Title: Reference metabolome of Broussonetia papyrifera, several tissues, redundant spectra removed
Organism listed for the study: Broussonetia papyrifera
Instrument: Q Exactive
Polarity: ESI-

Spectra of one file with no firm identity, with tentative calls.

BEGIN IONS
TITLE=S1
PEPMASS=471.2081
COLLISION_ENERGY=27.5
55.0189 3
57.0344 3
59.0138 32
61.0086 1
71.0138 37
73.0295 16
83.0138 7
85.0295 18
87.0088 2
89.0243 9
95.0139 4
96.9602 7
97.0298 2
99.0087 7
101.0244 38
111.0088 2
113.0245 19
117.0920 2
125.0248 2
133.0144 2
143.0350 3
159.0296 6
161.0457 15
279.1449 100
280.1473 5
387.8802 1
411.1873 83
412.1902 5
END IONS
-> Likely formula C17H32O11 ([M+CH3COO]-, ion C19H35O13-). Class: Fatty Acyls. Estimated probability 0.86.
Assigned peaks: 59.0138 C2H3O2- | 71.0138 C3H3O2- | 73.0295 C3H5O2- | 83.0138 C4H3O2- | 85.0295 C4H5O2- | 89.0243 C3H5O3- | 95.0139 C5H3O2- | 99.0087 C4H3O3- | 101.0244 C4H5O3- | 113.0245 C5H5O3- | 159.0296 C6H7O5- | 161.0457 C6H9O5- | 279.1449 C12H23O7- | 411.1873 C17H31O11-

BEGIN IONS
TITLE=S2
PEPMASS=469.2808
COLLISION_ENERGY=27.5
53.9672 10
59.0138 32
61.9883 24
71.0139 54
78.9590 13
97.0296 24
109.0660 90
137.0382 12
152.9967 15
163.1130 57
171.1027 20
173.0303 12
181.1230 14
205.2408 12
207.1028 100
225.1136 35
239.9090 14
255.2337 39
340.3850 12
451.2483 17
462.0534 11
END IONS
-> Best ion formula, uncertain: C25H41O8-. Estimated probability 0.58.
Assigned peaks: 59.0138 C2H3O2- | 71.0139 C3H3O2- | 97.0296 C5H5O2- | 109.0660 C7H9O- | 163.1130 C11H15O- | 171.1027 C9H15O3- | 173.0303 C3H9O8- | 181.1230 C11H17O2- | 207.1028 C12H15O3- | 225.1136 C12H17O4- | 255.2337 C16H31O2-

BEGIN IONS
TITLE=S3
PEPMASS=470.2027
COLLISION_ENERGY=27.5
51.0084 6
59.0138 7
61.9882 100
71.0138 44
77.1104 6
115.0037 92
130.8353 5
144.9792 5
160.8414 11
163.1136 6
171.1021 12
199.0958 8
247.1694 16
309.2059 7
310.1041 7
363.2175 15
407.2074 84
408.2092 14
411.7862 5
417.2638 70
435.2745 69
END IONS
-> Best ion formula, uncertain: C22H32NO10-.

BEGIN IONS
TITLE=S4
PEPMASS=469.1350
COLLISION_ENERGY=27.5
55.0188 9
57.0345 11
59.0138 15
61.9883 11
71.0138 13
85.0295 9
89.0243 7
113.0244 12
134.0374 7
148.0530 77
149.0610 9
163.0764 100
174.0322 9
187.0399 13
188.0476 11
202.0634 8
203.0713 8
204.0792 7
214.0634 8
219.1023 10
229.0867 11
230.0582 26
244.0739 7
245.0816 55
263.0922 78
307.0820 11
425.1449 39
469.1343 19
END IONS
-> Best ion formula, uncertain: C21H25O12-. Estimated probability 0.90.
Assigned peaks: 55.0188 C3H3O- | 57.0345 C3H5O- | 59.0138 C2H3O2- | 71.0138 C3H3O2- | 85.0295 C4H5O2- | 89.0243 C3H5O3- | 113.0244 C5H5O3- | 148.0530 C9H8O2-• | 149.0610 C9H9O2- | 163.0764 C10H11O2- | 187.0399 C11H7O3- | 188.0476 C11H8O3-• | 203.0713 C12H11O3- | 469.1343 C21H25O12- precursor

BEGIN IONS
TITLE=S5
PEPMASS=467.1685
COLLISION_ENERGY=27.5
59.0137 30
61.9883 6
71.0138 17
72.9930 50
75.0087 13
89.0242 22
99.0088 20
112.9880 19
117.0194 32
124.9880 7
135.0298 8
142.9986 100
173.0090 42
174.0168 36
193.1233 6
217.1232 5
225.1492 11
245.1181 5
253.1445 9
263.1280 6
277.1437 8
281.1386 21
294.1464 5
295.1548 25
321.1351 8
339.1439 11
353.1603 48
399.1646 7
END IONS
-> Small ions: 142.9986 C5H3O5-, 117.0194 C4H5O4-, 99.0088 C4H3O3-, 89.0242 C3H5O3-, 75.0087 C2H3O3-, 72.9930 C2HO3-, 71.0138 C3H3O2-, 59.0137 C2H3O2-. Often a marker: 89.0242 (lactate); isomers are possible. No confident formula. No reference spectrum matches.

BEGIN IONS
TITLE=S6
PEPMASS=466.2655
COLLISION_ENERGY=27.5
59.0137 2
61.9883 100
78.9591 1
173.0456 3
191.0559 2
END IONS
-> Candidate ion formulas, none certain: C21H40NO10- (84% of fragment height). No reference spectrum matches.

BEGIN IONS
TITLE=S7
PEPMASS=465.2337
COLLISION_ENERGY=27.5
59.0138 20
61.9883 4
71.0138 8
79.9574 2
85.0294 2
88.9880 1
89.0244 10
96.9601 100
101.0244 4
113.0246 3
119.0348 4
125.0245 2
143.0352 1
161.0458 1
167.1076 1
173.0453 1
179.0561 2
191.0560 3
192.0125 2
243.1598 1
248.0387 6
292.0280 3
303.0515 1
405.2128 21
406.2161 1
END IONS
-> Losses from the precursor: C2H4O2 to 405.2128. Small ions: 89.0244 C3H5O3-, 71.0138 C3H3O2-, 59.0138 C2H3O2-. No confident formula. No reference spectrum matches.

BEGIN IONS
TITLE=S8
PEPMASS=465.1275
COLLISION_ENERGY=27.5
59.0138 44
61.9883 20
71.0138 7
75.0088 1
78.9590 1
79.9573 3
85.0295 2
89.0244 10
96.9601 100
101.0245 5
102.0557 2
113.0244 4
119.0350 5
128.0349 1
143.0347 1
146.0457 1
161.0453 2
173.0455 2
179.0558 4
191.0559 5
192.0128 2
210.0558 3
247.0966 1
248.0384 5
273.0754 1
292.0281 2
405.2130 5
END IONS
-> Candidate ion formulas, none certain: C20H25N4O5S2- (88% of fragment height). If C20H25N4O5S2-: fragment formulas: 248.0384 C4H14N3O5S2-, 119.0350 C4H7O4-, 113.0244 C5H5O3-, 101.0245 C4H5O3-, 96.9601 HO4S-, 89.0244 C3H5O3-, 71.0138 C3H3O2-, 59.0138 C2H3O2-. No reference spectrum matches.

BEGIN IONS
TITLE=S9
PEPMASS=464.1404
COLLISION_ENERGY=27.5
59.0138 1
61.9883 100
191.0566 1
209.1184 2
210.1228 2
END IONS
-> Candidate ion formulas, none certain: C18H26NO13- (90% of fragment height). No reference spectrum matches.

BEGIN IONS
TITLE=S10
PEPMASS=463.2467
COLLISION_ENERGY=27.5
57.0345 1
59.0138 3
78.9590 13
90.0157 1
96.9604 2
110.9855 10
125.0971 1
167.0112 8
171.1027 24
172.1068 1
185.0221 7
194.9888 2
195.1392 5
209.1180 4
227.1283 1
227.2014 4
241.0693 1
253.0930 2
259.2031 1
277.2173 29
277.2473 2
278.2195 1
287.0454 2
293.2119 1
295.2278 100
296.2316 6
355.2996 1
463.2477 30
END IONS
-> Likely formula C22H41O8P ([M-H]-, ion C22H40O8P-). Estimated probability 0.82.
Assigned peaks: 78.9590 O3P- | 110.9855 CH4O4P- | 167.0112 C4H8O5P- | 171.1027 C9H15O3- | 185.0221 C4H10O6P- | 195.1392 C12H19O2- | 209.1180 C12H17O3- | 277.2173 C18H29O2- | 295.2278 C18H31O3- | 463.2477 C22H40O8P- precursor
Structure candidates for C22H41O8P [M-H]-, most likely first: 17% CCCCCC1OC1CC=CCCCCCCCC(=O)OCC(O)COP(=O)(O)OC (in silico) | 3% CCCCCC(O)C=CC=CCCCCCCCC(=O)OC(CO)COP(=O)(O)OC (in silico) | 80% something else

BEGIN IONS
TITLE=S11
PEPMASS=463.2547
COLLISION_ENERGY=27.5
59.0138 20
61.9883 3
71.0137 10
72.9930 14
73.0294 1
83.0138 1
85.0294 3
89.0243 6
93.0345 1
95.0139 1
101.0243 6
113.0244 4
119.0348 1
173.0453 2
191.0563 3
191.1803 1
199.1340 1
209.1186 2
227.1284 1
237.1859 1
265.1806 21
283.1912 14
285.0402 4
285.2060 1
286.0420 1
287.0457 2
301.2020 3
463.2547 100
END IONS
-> Composition C22H39O10-; not identified further. Estimated probability 1.00.
Assigned peaks: 59.0138 C2H3O2- | 71.0137 C3H3O2- | 72.9930 C2HO3- | 73.0294 C3H5O2- | 83.0138 C4H3O2- | 85.0294 C4H5O2- | 89.0243 C3H5O3- | 93.0345 C6H5O- | 95.0139 C5H3O2- | 101.0243 C4H5O3- | 113.0244 C5H5O3- | 119.0348 C4H7O4- | 173.0453 C7H9O5- | 191.0563 C7H11O6- | 191.1803 C14H23- | 199.1340 C11H19O3- | 209.1186 C12H17O3- | 237.1859 C15H25O2- | 301.2020 C16H29O5- | 463.2547 C22H39O10- precursor

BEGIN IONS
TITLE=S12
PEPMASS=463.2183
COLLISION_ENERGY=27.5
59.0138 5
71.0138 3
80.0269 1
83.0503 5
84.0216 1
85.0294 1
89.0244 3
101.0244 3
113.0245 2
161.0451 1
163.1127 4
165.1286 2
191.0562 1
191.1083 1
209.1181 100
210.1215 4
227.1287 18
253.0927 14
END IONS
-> Likely formula C21H36O11 ([M-H]-, ion C21H35O11-). Estimated probability 0.86.
Assigned peaks: 59.0138 C2H3O2- | 83.0503 C5H7O- | 209.1181 C12H17O3- | 227.1287 C12H19O4-

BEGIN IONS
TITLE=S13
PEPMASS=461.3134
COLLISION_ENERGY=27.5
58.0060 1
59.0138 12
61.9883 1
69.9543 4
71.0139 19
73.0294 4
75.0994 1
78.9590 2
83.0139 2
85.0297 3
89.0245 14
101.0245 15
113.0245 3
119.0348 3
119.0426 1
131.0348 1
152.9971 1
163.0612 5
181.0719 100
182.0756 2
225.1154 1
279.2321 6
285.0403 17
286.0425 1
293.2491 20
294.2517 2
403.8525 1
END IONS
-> Best ion formula, uncertain: C24H45O8-. Estimated probability 0.51.
Assigned peaks: 59.0138 C2H3O2- | 71.0139 C3H3O2- | 89.0245 C3H5O3- | 101.0245 C4H5O3- | 163.0612 C6H11O5- | 181.0719 C6H13O6- | 293.2491 C19H33O2-

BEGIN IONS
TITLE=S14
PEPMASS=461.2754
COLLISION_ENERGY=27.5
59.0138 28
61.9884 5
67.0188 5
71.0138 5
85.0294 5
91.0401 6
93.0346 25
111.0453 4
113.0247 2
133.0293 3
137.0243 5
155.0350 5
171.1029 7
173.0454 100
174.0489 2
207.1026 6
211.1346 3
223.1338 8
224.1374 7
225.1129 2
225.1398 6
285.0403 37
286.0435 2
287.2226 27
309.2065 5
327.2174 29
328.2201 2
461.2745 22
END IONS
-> Best ion formula, uncertain: C23H41O9-. Estimated probability 0.59.
Assigned peaks: 59.0138 C2H3O2- | 67.0188 C4H3O- | 71.0138 C3H3O2- | 85.0294 C4H5O2- | 91.0401 C3H7O3- | 93.0346 C6H5O- | 111.0453 C6H7O2- | 137.0243 C7H5O3- | 155.0350 C7H7O4- | 171.1029 C9H15O3- | 173.0454 C7H9O5- | 207.1026 C12H15O3- | 223.1338 C13H19O3- | 461.2745 C23H41O9- precursor

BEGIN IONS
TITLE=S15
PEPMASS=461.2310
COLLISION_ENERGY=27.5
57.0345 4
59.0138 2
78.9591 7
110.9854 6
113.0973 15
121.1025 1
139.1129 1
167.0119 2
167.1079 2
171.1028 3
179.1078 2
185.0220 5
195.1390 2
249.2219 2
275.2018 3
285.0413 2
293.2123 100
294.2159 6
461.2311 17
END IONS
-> Likely formula C22H39O8P ([M-H]-, ion C22H38O8P-). Estimated probability 0.86.
Assigned peaks: 78.9591 O3P- | 110.9854 CH4O4P- | 113.0973 C7H13O- | 185.0220 C4H10O6P- | 293.2123 C18H29O3- | 461.2311 C22H38O8P- precursor
Structure candidates for C22H39O8P [M-H]-, most likely first: 15% CCC=CCC1OC1CC=CCCCCCCCC(=O)OCC(O)COP(=O)(O)OC (in silico) | 7% CCCCCC(=O)C=CC=CCCCCCCCC(=O)OCC(O)COP(=O)(O)OC (in silico) | 78% something else

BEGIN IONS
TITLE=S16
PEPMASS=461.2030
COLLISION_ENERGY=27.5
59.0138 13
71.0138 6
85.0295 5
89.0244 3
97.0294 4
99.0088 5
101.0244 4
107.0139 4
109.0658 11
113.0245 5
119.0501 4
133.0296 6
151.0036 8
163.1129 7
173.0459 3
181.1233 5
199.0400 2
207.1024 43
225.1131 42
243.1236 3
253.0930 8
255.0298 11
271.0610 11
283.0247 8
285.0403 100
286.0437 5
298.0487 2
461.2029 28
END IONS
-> Best ion formula, uncertain: C21H33O11-.

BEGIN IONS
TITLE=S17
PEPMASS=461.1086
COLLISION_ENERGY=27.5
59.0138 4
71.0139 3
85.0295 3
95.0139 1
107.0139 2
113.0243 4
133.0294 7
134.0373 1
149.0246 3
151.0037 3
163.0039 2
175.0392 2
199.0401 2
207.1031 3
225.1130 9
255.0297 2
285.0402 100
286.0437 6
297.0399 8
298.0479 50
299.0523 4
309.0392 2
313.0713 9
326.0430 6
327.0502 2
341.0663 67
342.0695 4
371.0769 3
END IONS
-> Composition C22H21O11-; not identified further.

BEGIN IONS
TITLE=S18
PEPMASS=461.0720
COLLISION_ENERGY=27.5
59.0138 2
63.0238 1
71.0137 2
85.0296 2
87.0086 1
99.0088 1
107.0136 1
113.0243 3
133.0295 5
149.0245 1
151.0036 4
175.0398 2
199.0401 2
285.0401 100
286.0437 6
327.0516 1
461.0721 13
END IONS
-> Composition C21H17O12-; not identified further.

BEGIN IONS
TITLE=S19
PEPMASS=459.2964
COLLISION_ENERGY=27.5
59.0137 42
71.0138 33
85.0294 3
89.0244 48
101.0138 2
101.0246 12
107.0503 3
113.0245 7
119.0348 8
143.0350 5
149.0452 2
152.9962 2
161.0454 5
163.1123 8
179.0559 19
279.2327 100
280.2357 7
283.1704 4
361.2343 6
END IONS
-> Likely formula C24H44O8 ([M-H]-, ion C24H43O8-). Estimated probability 0.92.
Assigned peaks: 59.0137 C2H3O2- | 71.0138 C3H3O2- | 89.0244 C3H5O3- | 101.0246 C4H5O3- | 113.0245 C5H5O3- | 119.0348 C4H7O4- | 143.0350 C6H7O4- | 161.0454 C6H9O5- | 179.0559 C6H11O6-
Structure candidates for C24H44O8 [M-H]-, most likely first: 7% CCCCCCCCC=CCCCCCC(CC(=O)O)OC1OC(CO)C(O)C(O)C1O | 6% CCCCCCC(CC=CCCCCCCCC(=O)O)OC1OC(CO)C(O)C(O)C1O (in silico) | 5% CCCCCC=CCC=CCCCCCCCC(=O)OC(O)C(O)C(O)C(O)C(O)CO | 3% CCCCCCCCC=CC(CCCCCCC(=O)O)OC1OC(CO)C(O)C(O)C1O (in silico) | 79% something else
